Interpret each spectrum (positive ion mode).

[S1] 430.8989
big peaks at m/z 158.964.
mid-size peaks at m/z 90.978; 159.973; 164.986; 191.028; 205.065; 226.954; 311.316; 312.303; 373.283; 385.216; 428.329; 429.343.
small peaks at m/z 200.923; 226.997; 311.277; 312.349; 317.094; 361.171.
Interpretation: Likely inorganic or metal-containing ion. A better scan would help confirm this. Confidence 0.75. RT = 587 s

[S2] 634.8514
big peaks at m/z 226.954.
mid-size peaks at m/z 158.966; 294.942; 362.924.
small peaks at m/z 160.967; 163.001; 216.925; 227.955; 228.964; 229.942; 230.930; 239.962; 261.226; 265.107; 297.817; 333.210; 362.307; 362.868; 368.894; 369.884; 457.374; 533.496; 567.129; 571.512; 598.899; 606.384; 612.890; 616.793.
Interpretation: Likely inorganic or metal-containing ion. A better scan would help confirm this. Confidence 0.72. RT = 622 s

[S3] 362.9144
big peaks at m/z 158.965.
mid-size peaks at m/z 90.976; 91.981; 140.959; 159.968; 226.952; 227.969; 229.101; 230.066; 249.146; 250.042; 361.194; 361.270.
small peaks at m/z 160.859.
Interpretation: Likely inorganic or metal-containing ion. A better scan would help confirm this. Confidence 0.57. RT = 622 s

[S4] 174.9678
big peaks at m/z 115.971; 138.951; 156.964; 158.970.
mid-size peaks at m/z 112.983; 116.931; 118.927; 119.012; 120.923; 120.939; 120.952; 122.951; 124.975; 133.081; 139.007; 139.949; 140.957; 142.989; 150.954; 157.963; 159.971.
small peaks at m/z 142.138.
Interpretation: Likely inorganic or metal-containing ion. A better scan would help confirm this. Confidence 0.66. RT = 96 s

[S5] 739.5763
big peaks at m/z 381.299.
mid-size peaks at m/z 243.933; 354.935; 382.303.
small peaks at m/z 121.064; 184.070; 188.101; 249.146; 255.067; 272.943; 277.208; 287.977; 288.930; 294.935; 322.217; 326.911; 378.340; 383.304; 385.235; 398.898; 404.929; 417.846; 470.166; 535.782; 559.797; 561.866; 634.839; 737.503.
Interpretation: Tentative composition C42H80N2O6P+. RT = 512 s

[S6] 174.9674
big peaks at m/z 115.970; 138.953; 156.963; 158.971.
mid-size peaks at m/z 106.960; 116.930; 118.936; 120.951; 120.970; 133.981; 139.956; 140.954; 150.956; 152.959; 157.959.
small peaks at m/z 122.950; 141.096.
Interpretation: Likely inorganic or metal-containing ion. A better scan would help confirm this. Confidence 0.60. RT = 130 s

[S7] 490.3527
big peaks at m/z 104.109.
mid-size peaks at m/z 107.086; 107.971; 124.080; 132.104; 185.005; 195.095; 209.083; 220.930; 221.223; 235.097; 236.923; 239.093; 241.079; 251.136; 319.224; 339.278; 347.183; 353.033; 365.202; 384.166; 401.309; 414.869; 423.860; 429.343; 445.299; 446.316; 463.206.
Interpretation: Tentative composition C29H48NO5+. A better scan would help confirm this. RT = 382 s

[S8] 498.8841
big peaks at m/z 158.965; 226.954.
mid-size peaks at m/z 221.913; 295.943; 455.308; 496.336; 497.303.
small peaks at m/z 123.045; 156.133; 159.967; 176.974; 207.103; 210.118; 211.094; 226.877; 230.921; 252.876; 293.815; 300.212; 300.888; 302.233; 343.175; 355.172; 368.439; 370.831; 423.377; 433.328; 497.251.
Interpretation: Likely inorganic or metal-containing ion. A better scan would help confirm this. Confidence 0.73. RT = 577 s

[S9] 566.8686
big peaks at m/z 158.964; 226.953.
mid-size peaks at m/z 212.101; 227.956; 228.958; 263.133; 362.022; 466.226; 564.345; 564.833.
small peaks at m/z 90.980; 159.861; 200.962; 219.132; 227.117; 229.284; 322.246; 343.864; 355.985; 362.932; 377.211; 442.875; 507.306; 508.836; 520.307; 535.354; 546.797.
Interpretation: Likely inorganic or metal-containing ion. A better scan would help confirm this. Confidence 0.73. RT = 565 s

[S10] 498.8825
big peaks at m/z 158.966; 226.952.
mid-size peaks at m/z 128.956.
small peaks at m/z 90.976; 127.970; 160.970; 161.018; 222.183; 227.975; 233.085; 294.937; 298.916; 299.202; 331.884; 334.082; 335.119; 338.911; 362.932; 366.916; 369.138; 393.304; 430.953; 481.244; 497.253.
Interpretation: Likely inorganic or metal-containing ion. Confidence 0.80. RT = 608 s

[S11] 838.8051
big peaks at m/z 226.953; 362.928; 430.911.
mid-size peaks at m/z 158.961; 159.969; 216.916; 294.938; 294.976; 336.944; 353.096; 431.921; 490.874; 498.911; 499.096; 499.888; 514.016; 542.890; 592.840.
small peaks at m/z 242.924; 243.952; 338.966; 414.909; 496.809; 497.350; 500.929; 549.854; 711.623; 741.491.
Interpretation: Probably not a sample metabolite as such: salt cluster ion, C9H11N2O25Na11K+. A better scan would help confirm this. Confidence 0.64. RT = 603 s

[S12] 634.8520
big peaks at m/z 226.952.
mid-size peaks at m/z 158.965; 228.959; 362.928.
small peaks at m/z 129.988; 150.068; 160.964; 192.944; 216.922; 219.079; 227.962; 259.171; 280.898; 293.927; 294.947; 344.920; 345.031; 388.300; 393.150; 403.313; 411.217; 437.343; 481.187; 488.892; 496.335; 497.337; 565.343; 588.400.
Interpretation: Likely inorganic or metal-containing ion. A better scan would help confirm this. Confidence 0.71. RT = 591 s

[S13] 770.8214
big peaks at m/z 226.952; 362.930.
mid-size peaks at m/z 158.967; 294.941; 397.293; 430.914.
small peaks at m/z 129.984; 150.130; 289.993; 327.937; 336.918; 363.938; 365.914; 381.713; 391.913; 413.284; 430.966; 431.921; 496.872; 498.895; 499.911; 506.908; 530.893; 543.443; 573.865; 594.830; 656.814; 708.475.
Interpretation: Probably not a sample metabolite as such: salt cluster ion, C8H13O23S2Na10+. A better scan would help confirm this. Confidence 0.56. RT = 585 s

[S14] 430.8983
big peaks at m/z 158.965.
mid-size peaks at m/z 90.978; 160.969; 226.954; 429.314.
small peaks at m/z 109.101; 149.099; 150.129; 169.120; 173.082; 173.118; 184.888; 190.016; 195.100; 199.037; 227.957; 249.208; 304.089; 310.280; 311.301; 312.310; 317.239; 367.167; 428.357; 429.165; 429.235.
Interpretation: Likely inorganic or metal-containing ion. A better scan would help confirm this. Confidence 0.72. RT = 620 s

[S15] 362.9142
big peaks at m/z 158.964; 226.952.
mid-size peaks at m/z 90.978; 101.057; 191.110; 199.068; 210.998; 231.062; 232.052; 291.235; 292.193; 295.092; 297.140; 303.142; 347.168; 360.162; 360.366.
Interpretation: Likely inorganic or metal-containing ion. A better scan would help confirm this. Confidence 0.55. RT = 591 s

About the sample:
Sample origin: Acropora yongei
MS platform: maXis
Study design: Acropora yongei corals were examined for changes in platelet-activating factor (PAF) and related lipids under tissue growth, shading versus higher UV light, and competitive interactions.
Material: coral tissue extract
Method: C18 UPLC, positive ESI, maXis Q-TOF
Extract: 70% methanol
Dataset: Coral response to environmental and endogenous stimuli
Keywords: coral, bleaching, growth, ontogeny
